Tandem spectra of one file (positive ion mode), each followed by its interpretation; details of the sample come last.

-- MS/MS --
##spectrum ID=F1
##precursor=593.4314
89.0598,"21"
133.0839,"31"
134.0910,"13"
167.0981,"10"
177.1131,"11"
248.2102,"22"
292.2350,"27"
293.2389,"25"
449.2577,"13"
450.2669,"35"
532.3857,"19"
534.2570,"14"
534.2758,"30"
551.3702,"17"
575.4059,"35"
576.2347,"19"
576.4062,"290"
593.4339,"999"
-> Mass differences fit NH3 to 576.4062. Fragments with one fitting formula: 89.0598 C4H9O2+. No confident formula. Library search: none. Observed at 87 s.

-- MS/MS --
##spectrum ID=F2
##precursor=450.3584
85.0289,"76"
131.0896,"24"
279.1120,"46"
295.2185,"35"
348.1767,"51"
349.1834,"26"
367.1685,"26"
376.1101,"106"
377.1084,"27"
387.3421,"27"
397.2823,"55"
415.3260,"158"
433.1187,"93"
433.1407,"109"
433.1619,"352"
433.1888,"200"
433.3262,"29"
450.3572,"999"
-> Fragments with one fitting formula: 85.0289 C4H5O2+. No confident formula. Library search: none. Observed at 88 s.

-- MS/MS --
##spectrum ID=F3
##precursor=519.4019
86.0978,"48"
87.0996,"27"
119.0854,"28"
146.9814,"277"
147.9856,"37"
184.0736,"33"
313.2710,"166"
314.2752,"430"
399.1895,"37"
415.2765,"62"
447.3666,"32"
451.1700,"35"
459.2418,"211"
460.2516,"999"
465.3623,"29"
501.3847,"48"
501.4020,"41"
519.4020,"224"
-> Ion formula probably C32H55O5+. This ion alone may not settle the call. Observed at 89 s.

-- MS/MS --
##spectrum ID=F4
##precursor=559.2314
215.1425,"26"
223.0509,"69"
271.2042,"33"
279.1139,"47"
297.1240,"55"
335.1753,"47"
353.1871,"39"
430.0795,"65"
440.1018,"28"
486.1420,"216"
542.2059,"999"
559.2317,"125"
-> Mass differences fit NH3 to 542.2059. No confident formula. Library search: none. Observed at 90 s.

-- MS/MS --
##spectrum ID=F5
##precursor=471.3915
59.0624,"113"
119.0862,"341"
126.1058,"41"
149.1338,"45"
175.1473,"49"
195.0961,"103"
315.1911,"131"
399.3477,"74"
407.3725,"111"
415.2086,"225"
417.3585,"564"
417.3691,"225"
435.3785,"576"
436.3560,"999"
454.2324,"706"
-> Mass differences fit H2O + NH3 to 436.3560. Fragments with one fitting formula: 119.0862 C9H11+. No confident formula. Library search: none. Observed at 92 s.

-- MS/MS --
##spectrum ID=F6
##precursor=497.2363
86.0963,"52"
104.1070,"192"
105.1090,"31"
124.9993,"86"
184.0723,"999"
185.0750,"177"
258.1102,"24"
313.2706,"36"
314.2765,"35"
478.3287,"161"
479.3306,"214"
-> Fragments with one fitting formula: 104.1070 C5H14NO+, 86.0963 C5H12N+. Often a marker: 104.1070 (choline); isomers are possible. No confident formula. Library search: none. Observed at 94 s.

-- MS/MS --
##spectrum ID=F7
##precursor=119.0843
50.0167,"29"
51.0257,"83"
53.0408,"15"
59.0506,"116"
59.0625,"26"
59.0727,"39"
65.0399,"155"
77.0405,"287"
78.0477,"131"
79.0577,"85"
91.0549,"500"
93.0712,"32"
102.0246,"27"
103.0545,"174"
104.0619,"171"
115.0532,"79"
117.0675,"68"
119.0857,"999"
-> The ion is C9H11+. This scan alone may not settle the call. Estimated probability 0.94. Observed at 96 s.
Fragment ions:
119.0857 = precursor
104.0619 = C8H8+•
103.0545 = C8H7+ (CH4 lost)
91.0549 = C7H7+ (C2H4 lost)
78.0477 = C6H6+•

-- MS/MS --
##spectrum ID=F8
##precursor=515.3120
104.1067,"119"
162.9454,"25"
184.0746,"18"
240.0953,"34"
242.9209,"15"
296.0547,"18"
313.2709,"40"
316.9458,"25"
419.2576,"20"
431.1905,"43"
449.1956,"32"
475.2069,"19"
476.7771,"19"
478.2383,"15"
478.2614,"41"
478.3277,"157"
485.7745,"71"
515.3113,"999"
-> Fragments with one fitting formula: 104.1067 C5H14NO+. Often a marker: 104.1067 (choline); isomers are possible. No confident formula. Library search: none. Observed at 97 s.

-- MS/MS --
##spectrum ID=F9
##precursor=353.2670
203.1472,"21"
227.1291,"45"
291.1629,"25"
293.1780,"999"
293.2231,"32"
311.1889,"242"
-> Ion formula probably C21H37O4+. This ion alone may not settle the call. Some main peaks are unassigned, so the spectrum may be mixed. Observed at 99 s.

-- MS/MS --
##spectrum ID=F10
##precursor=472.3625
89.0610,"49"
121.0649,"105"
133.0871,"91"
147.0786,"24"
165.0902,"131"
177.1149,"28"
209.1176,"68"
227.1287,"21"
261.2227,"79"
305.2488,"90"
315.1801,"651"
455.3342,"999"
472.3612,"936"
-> Likely formula C26H46O6 ([M+NH4]+, ion C26H50NO6+). Observed at 104 s.

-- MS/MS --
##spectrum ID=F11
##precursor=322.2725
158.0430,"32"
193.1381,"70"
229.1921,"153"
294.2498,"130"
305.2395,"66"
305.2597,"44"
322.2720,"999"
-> Ion formula probably C20H36NO2+. This scan alone may not settle the call. Observed at 111 s.

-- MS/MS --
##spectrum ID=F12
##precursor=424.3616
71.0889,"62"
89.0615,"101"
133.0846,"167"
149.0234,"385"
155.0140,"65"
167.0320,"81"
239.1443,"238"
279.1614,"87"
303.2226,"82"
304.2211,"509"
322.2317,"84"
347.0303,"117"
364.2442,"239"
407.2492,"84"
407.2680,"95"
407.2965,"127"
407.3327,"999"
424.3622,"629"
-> The ion is C22H50NO6+. This scan alone may not settle the call. Observed at 112 s.

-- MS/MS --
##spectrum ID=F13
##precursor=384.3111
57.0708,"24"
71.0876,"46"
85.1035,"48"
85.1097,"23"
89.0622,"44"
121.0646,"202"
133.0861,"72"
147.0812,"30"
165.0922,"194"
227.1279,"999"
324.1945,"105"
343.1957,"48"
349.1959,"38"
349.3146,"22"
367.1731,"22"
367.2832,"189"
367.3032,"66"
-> Candidate ion formulas, none certain: C22H42NO4+ (61% of fragment height). Under C22H42NO4+: assigned ions: 367.2832 C22H39O4+, 227.1279 C12H19O4+, 165.0922 C10H13O2+, 121.0646 C8H9O+. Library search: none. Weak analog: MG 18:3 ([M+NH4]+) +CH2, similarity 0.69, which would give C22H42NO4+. Observed at 114 s.

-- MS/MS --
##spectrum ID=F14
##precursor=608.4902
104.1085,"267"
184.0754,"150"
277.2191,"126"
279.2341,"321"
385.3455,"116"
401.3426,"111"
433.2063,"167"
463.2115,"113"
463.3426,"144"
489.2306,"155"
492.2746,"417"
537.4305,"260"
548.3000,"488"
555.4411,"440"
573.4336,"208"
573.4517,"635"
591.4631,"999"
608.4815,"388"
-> Likely formula C36H62O6 ([M+NH4]+, ion C36H66NO6+). Estimated probability 0.86. Observed at 115 s.
Fragment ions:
591.4631 = C36H63O6+ (NH3 lost)
573.4517 = C36H61O5+ (H2O + NH3 lost)
555.4411 = C36H59O4+ (2 H2O + NH3 lost)
537.4305 = C36H57O3+ (H9NO3 lost)
463.3426 = C28H47O5+ (C8H19NO lost)
401.3426 = C27H45O2+
385.3455 = C27H45O+
279.2341 = C18H31O2+
184.0754 = C12H10NO+

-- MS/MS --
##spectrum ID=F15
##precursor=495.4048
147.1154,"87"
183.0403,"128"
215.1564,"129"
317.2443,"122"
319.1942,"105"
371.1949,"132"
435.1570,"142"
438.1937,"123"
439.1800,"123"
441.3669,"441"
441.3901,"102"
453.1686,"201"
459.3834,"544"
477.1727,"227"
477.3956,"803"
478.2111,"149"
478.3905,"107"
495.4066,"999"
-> Ion formula probably C30H55O5+. This scan alone may not settle the call. Observed at 117 s.

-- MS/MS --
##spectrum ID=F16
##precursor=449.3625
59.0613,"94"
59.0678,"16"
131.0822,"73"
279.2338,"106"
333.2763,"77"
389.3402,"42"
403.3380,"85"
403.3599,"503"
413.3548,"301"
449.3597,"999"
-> Ion formula probably C28H49O4+. This ion alone may not settle the call. Observed at 119 s.

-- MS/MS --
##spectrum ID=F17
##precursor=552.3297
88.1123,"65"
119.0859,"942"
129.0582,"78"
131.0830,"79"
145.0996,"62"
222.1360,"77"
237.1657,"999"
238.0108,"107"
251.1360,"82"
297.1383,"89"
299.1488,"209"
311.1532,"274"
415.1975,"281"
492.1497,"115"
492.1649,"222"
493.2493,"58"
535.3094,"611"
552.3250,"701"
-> Fragments with one fitting formula: 119.0859 C9H11+, 88.1123 C5H14N+. Candidate ion formulas, none certain: C33H46NO6+ (76% of fragment height). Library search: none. Observed at 120 s.

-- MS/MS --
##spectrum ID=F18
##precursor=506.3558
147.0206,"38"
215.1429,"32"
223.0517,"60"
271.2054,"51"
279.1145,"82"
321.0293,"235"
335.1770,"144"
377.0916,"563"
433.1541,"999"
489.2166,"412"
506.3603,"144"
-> Ion formula probably C26H53NO6P+. Some main peaks are unassigned, so the spectrum may be mixed. Observed at 126 s.

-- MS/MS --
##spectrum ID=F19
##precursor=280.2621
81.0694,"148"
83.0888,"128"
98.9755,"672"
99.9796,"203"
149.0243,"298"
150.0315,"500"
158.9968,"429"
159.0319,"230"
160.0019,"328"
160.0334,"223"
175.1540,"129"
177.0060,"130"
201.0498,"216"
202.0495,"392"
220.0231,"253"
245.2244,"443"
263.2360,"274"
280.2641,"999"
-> Ion formula probably C18H34NO+. This scan alone may not settle the call. Some main peaks are unassigned, so the spectrum may be mixed. Observed at 129 s.

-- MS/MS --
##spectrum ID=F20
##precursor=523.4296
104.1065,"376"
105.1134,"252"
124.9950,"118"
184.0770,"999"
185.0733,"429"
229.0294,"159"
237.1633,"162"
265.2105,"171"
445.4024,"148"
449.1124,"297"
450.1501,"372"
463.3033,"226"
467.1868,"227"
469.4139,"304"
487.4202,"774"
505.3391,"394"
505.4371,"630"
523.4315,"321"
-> Fragments with one fitting formula: 105.1134 C3H13N4+, 104.1065 C5H14NO+. Often a marker: 104.1065 (choline); isomers are possible. No confident formula. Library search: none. Observed at 129 s.

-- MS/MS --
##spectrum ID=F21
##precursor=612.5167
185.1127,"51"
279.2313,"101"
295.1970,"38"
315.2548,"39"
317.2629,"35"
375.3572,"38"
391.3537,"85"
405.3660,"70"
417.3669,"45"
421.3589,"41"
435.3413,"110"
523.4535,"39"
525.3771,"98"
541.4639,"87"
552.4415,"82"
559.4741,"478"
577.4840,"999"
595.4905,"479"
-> Likely formula C36H66O6 ([M+NH4]+, ion C36H70NO6+). Estimated probability 0.85. Observed at 131 s.
Fragment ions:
595.4905 = C36H67O6+ (NH3 lost)
577.4840 = C36H65O5+ (H2O + NH3 lost)
559.4741 = C36H63O4+ (2 H2O + NH3 lost)
541.4639 = C36H61O3+ (H9NO3 lost)
279.2313 = C18H31O2+

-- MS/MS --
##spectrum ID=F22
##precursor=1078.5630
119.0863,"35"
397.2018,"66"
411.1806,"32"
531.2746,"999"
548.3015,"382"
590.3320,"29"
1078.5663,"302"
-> Ion formula probably C66H80NO12+. This ion alone may not settle the call. Some main peaks are unassigned, so the spectrum may be mixed. Observed at 131 s.

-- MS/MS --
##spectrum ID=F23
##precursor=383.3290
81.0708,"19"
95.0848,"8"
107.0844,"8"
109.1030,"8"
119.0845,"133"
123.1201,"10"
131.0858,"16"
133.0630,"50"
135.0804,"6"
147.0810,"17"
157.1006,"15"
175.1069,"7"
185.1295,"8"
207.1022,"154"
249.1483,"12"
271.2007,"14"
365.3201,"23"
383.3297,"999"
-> Ion formula probably C27H43O+. The call may need more than this one scan. Observed at 132 s.

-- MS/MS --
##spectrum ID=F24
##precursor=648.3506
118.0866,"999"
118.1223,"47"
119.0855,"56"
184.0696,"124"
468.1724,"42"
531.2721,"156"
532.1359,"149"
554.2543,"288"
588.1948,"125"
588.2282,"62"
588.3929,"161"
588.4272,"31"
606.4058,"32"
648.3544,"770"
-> Fragments with one fitting formula: 119.0855 C9H11+, 118.0866 C5H12NO2+. No confident formula. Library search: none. Observed at 133 s.

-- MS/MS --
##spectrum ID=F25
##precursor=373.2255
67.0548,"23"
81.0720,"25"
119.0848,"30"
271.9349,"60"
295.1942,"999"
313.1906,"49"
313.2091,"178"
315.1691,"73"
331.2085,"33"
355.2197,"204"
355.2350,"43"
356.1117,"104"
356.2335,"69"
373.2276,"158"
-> Candidate ion formulas, none certain: C25H29N2O+ (46% of fragment height). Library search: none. Observed at 134 s.

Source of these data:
Organism: Homo sapiens
Material: plasma
Time: visit 4
Clinical group: metabolic syndrome
Study: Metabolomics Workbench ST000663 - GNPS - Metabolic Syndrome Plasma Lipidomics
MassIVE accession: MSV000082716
